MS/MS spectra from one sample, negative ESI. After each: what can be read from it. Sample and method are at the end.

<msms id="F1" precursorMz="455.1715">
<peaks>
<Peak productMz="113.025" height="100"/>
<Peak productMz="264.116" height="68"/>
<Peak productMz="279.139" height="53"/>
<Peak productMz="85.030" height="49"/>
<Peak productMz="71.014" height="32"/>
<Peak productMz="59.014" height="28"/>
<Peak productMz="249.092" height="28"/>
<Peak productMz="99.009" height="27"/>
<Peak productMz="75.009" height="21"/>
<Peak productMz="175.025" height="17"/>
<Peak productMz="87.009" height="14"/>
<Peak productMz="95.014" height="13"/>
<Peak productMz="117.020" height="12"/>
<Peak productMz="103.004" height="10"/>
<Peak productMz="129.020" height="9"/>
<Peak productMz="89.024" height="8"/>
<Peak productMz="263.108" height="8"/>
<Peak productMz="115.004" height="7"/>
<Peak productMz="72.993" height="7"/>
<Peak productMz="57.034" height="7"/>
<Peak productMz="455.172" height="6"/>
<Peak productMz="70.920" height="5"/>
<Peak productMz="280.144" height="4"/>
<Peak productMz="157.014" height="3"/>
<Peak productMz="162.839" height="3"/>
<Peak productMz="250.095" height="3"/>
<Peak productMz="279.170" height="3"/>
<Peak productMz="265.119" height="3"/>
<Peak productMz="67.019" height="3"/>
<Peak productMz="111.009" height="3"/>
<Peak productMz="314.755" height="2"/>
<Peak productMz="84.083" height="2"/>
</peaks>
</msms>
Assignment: [M-H]- of C25H28O8; a weak lead is C=CCc1ccc(OC)c(-c2cc(CC=C)ccc2OC2OC(C(=O)O)C(O)C(O)C2O)c1 or something close to it. CE 27.5.
Chance of each structure for C25H28O8 [M-H]-: 38% C=CCc1ccc(OC)c(-c2cc(CC=C)ccc2OC2OC(C(=O)O)C(O)C(O)C2O)c1 | 62% other
Peak formulas, by exact mass: 57.034 C3H5O- | 59.014 C2H3O2- | 71.014 C3H3O2- | 72.993 C2HO3- | 75.009 C2H3O3- | 85.030 C4H5O2- | 87.009 C3H3O3- | 89.024 C3H5O3- | 95.014 C5H3O2- | 99.009 C4H3O3- | 103.004 C3H3O4- | 113.025 C5H5O3- | 115.004 C4H3O4- | 117.020 C4H5O4- | 129.020 C5H5O4- | 175.025 C6H7O6- | 249.092 C17H13O2- | 263.108 C18H15O2- | 264.116 C18H16O2-• | 279.139 C19H19O2- | 455.172 C25H27O8- (precursor)

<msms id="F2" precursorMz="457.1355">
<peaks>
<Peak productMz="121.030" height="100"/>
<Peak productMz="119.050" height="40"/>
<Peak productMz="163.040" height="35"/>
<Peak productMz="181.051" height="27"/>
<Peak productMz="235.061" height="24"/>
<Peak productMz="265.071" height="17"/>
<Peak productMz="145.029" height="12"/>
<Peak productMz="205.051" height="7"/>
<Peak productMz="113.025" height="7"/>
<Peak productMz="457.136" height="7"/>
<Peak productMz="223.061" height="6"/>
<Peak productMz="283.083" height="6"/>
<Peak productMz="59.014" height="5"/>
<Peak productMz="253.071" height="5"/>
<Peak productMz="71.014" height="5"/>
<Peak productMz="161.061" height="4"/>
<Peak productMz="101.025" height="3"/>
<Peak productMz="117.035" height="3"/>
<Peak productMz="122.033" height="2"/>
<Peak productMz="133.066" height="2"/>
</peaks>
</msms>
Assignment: C20H25O12-; most likely C20H26O12 as [M-H]-. No structure assigned. CE 27.5.
Peak formulas, by exact mass: 59.014 C2H3O2- | 71.014 C3H3O2- | 113.025 C5H5O3- | 119.050 C8H7O- | 121.030 C7H5O2- | 145.029 C9H5O2- | 163.040 C9H7O3- | 181.051 C9H9O4- | 205.051 C11H9O4- | 223.061 C11H11O5- | 235.061 C12H11O5- | 283.083 C13H15O7- | 457.136 C20H25O12- (precursor)

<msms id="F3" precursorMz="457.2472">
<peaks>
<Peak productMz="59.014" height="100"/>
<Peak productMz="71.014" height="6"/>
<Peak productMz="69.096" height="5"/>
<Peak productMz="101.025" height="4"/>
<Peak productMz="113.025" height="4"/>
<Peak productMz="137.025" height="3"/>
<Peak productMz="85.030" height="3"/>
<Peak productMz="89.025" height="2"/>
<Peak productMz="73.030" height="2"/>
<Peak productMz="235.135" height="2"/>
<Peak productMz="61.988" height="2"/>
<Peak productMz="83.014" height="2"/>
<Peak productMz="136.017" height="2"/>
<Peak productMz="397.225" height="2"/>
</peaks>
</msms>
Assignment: Low-mass fragments fit 71.014 C3H3O2-, 59.014 C2H3O2-. CE 27.5.

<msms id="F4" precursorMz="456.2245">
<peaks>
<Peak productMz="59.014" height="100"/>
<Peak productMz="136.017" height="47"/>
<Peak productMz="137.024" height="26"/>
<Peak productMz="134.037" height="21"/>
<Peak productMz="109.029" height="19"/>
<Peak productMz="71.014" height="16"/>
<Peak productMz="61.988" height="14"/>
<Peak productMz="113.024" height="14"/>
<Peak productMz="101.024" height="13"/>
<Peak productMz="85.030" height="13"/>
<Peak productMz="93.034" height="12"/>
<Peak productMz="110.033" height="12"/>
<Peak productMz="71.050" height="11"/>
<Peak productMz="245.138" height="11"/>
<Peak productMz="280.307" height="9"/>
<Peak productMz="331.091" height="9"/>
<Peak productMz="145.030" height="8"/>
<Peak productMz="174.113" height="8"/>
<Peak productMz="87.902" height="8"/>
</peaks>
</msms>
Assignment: Low-mass fragments fit 109.029 C6H5O2-, 101.024 C4H5O3-, 85.030 C4H5O2-, 71.050 C4H7O-, 71.014 C3H3O2-, 59.014 C2H3O2-. CE 27.5.

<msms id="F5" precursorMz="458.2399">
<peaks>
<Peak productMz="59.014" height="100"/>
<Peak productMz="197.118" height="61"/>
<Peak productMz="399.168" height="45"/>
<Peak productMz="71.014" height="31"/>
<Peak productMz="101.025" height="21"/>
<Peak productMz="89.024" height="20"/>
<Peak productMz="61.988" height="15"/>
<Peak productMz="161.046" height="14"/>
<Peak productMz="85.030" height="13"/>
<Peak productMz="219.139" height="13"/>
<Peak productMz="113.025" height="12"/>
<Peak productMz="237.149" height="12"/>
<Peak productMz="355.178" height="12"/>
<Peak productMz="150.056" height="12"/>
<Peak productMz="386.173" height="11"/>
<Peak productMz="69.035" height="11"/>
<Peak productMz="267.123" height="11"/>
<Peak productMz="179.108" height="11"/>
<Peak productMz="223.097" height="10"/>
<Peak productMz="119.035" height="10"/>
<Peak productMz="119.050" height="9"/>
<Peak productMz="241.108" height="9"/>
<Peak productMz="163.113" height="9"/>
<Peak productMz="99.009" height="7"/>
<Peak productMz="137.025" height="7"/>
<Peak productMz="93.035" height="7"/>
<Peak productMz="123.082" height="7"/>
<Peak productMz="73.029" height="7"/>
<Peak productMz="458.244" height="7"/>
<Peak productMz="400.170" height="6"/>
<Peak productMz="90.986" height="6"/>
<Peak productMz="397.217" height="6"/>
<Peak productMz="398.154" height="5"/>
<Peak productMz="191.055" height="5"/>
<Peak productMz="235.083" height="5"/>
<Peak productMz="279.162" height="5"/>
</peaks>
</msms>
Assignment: Tentative composition C22H36NO9-. CE 27.5.
Peak formulas, by exact mass: 59.014 C2H3O2- | 69.035 C4H5O- | 71.014 C3H3O2- | 73.029 C3H5O2- | 85.030 C4H5O2- | 89.024 C3H5O3- | 93.035 C6H5O- | 99.009 C4H3O3- | 101.025 C4H5O3- | 113.025 C5H5O3- | 119.035 C4H7O4- | 119.050 C8H7O- | 123.082 C8H11O- | 137.025 C7H5O3- | 150.056 C8H8NO2- | 161.046 C6H9O5- | 163.113 C11H15O- | 179.108 C11H15O2- | 197.118 C11H17O3- | 219.139 C14H19O2- | 235.083 C9H15O7- | 237.149 C14H21O3- | 241.108 C12H17O5- | 279.162 C16H23O4- | 355.178 C18H27O7- | 399.168 C19H27O9- (C3H9N lost) | 458.244 C22H36NO9- (precursor)

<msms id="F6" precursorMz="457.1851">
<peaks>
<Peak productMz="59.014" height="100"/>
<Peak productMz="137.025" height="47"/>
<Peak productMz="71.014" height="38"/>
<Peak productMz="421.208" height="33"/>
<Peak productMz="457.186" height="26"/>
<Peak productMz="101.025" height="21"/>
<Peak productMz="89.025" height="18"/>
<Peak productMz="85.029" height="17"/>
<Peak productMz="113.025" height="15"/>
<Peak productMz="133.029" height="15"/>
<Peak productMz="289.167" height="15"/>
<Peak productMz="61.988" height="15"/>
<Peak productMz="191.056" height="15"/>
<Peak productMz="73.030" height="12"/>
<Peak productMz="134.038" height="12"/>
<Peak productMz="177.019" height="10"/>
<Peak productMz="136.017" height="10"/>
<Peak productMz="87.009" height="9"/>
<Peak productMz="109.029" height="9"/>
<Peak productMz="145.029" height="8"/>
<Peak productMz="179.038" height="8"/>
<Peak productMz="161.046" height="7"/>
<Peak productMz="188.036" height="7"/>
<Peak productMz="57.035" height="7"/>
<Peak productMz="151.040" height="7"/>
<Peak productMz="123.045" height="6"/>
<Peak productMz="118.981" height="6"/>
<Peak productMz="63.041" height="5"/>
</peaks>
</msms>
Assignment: Low-mass fragments fit 161.046 C6H9O5-, 113.025 C5H5O3-, 101.025 C4H5O3-, 89.025 C3H5O3-, 87.009 C3H3O3-, 85.029 C4H5O2-, 73.030 C3H5O2-, 71.014 C3H3O2-, 59.014 C2H3O2-, 57.035 C3H5O-. Possible markers: 113.025 (hexuronic acid or hexose fragment), 89.025 (lactate). CE 27.5.

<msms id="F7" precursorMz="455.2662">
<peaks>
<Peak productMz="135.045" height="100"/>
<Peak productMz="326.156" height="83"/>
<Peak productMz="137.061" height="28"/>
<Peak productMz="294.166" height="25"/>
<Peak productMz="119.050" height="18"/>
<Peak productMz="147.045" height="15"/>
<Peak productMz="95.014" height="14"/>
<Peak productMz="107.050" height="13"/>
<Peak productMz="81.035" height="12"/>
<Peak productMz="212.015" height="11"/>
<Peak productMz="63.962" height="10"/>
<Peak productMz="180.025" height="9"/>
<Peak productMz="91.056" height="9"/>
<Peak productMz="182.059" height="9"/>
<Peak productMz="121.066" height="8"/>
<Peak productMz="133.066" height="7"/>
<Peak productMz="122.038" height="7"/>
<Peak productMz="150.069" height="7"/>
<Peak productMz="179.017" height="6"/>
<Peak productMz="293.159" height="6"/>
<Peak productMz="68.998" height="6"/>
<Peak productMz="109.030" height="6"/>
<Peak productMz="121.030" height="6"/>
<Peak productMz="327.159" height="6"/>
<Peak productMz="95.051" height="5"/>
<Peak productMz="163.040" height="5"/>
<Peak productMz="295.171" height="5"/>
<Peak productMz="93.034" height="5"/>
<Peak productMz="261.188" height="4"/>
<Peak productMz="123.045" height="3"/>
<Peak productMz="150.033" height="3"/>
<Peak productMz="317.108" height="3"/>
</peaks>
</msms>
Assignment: Low-mass fragments fit 121.066 C8H9O-, 119.050 C8H7O-, 109.030 C6H5O2-, 107.050 C7H7O-, 95.051 C6H7O-, 95.014 C5H3O2-, 91.056 C7H7-, 81.035 C5H5O-. Formula candidates: C25H35N4O4- 0.32. CE 27.5.

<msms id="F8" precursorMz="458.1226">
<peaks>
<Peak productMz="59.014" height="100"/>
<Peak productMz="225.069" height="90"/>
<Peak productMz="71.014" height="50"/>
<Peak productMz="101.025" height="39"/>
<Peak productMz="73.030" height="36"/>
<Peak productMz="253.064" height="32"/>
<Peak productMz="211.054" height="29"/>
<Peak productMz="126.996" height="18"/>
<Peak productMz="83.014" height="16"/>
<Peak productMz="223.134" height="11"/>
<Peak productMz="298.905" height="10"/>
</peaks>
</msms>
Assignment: Reads as metal adduct ion. CE 27.5.

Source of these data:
Study organism: Lygodium japonicum
MS platform: Q Exactive
Dataset: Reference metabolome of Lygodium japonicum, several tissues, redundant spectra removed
